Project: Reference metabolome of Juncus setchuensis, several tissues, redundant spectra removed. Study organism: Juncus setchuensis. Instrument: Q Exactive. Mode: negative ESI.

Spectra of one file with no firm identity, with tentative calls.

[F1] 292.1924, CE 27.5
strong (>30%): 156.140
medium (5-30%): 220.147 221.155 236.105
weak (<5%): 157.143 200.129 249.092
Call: [M-H]- of C17H27NO3, probably Nonivamide, CCCCCCCCC(=O)NCc1ccc(O)c(OC)c1.
Ranked candidates for C17H27NO3 [M-H]-: Nonivamide, CCCCCCCCC(=O)NCc1ccc(O)c(OC)c1 (74%); Nordihydrocapsaicin, COc1cc(CNC(=O)CCCCCC(C)C)ccc1O (16%); something else (10%)
Annotated peaks: 156.140: C9H18NO- (piece *NC(=O)CCCCCCCC); 200.129: C10H18NO3- loss of C7H8; 221.155: C14H21O2- loss of C3H5NO

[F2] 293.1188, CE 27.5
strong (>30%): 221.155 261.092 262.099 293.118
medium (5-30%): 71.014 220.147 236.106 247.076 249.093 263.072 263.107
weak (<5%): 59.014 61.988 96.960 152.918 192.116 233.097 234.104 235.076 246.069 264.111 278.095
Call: C19H17O3-; most likely C19H18O3 as [M-H]-. No structure assigned.

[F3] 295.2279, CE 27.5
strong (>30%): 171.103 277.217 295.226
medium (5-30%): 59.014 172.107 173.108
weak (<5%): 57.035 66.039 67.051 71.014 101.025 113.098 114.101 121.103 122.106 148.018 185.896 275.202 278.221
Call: Ranked ion formulas (unconfirmed): C18H31O3-, score 0.90. Under C18H31O3-: peaks explained: 277.217 C18H29O2-, 171.103 C9H15O3-, 121.103 C9H13-, 113.098 C7H13O-, 71.014 C3H3O2-, 59.014 C2H3O2-, 57.035 C3H5O-. Precursor loses H2O to 277.217.

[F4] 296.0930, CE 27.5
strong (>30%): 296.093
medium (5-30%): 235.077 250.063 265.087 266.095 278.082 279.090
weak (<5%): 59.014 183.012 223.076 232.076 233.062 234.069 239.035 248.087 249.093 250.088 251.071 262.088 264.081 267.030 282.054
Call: Composition C17H14NO4-; not identified further.

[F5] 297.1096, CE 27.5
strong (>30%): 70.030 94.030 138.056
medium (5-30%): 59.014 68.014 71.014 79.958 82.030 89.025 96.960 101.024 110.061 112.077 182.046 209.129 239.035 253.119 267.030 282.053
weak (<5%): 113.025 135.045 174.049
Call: Best ion formula, uncertain: C13H17N2O6-.
Annotated peaks: 59.014: C2H3O2-; 68.014: C3H2NO-; 70.030: C3H4NO-; 71.014: C3H3O2-; 82.030: C4H4NO-; 89.025: C3H5O3-; 94.030: C5H4NO-; 101.024: C4H5O3- loss of C9H12N2O3; 110.061: C6H8NO- loss of C7H9NO5; 112.077: C6H10NO- loss of C7H7NO5; 113.025: C5H5O3- loss of C8H12N2O3; 135.045: C8H7O2- loss of C5H10N2O4; 138.056: C7H8NO2- loss of C6H9NO4; 182.046: C8H8NO4- loss of C5H9NO2; 209.129: C11H17N2O2- loss of C2O4; 253.119: C12H17N2O4- loss of CO2

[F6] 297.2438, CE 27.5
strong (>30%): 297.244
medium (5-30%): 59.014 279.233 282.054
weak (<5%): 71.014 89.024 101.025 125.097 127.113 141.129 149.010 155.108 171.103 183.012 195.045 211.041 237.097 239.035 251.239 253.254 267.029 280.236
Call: Composition C18H33O3-; not identified further.
Annotated peaks: 59.014: C2H3O2-; 71.014: C3H3O2-; 89.024: C3H5O3-; 101.025: C4H5O3- loss of C14H28; 125.097: C8H13O- loss of C10H20O2; 127.113: C8H15O- loss of C10H18O2; 141.129: C9H17O- loss of C9H16O2; 155.108: C9H15O2- loss of C9H18O; 171.103: C9H15O3- loss of C9H18; 251.239: C17H31O- loss of CH2O2; 253.254: C17H33O- loss of CO2; 279.233: C18H31O2- loss of H2O; 297.244: C18H33O3- (precursor)

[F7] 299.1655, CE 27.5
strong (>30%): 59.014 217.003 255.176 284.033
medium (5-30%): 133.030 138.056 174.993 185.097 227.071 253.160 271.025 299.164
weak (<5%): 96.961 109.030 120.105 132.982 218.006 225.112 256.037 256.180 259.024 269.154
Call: Composition C19H23O3-; not identified further.

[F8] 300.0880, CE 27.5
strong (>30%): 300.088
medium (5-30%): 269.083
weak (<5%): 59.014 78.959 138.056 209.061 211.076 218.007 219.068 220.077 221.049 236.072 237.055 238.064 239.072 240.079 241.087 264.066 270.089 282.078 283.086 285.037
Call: C16H14NO5-; most likely C16H15NO5 as [M-H]-. No structure assigned.
Annotated peaks: 59.014: C2H3O2-; 138.056: C7H8NO2- loss of C9H6O3; 209.061: C14H9O2- loss of C2H5NO3; 211.076: C14H11O2- loss of C2H3NO3; 220.077: C15H10NO- loss of CH4O4; 236.072: C15H10NO2- loss of CH2O2 + H2O; 237.055: C15H9O3- loss of CH5NO2; 238.064: C15H10O3-•; 239.072: C15H11O3- loss of CH3NO2; 240.079: C15H12O3-•; 241.087: C15H13O3- loss of CHNO2; 282.078: C16H12NO4- loss of H2O; 283.086: C16H13NO4-•; 300.088: C16H14NO5- (precursor)

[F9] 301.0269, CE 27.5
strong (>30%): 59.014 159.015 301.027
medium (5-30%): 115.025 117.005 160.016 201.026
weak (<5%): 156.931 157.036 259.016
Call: Ranked ion formulas (unconfirmed): C7H14N2O7PS-, score 0.29. Small ions: 59.014 C2H3O2-.

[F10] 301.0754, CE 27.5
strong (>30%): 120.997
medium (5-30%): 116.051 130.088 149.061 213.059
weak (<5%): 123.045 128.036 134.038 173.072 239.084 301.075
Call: Best ion formula, uncertain: C13H17O6S-.
Annotated peaks: 120.997: C3H5O3S- loss of C10H12O3; 149.061: C9H9O2- loss of C4H8O4S; 213.059: C10H13O3S- loss of C3H4O3; 301.075: C13H17O6S- (precursor)

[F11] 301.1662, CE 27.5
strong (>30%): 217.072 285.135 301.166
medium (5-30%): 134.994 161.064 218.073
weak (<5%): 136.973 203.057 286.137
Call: Ranked ion formulas (unconfirmed): C15H25O6-, score 0.82. If right, neutral C15H26O6, [M-H]-. Under C15H25O6-: assigned ions: 285.135 C14H21O6-, 217.072 C9H13O6-, 203.057 C8H11O6-, 134.994 C3H3O6-.

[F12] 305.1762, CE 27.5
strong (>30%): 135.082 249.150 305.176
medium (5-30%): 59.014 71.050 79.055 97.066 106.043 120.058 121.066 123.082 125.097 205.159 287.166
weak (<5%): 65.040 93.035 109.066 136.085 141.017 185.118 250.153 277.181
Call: Tentatively the lipid FA 18:5;O2 (C18H26O4, [M-H]-).
Annotated peaks: 59.014: C2H3O2-; 71.050: C4H7O-; 79.055: C6H7-; 97.066: C6H9O-; 121.066: C8H9O- loss of C10H16O3; 123.082: C8H11O- loss of C10H14O3; 125.097: C8H13O- loss of C10H12O3; 135.082: C9H11O- loss of C9H14O3; 249.150: C15H21O3- loss of C3H4O; 287.166: C18H23O3- loss of H2O; 305.176: C18H25O4- (precursor)

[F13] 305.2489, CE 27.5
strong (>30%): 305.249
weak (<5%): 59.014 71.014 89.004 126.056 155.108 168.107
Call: Tentatively the lipid FA 20:3 (C20H34O2, [M-H]-).
Annotated peaks: 59.014: C2H3O2-; 71.014: C3H3O2-; 155.108: C9H15O2- loss of C11H18; 305.249: C20H33O2- (precursor)

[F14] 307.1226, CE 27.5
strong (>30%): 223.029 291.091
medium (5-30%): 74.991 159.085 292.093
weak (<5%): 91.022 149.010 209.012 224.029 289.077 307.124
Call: Ranked ion formulas (unconfirmed): C13H23O6S-, score 0.85. If right, neutral C13H24O6S, [M-H]-. Under C13H23O6S-: fragments: 291.091 C12H19O6S-, 223.029 C7H11O6S-, 159.085 C8H15OS-, 74.991 C2H3OS-.

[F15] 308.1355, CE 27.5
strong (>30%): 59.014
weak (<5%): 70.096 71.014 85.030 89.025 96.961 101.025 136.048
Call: Best ion formula, uncertain: C12H22NO8-.
Annotated peaks: 59.014: C2H3O2-
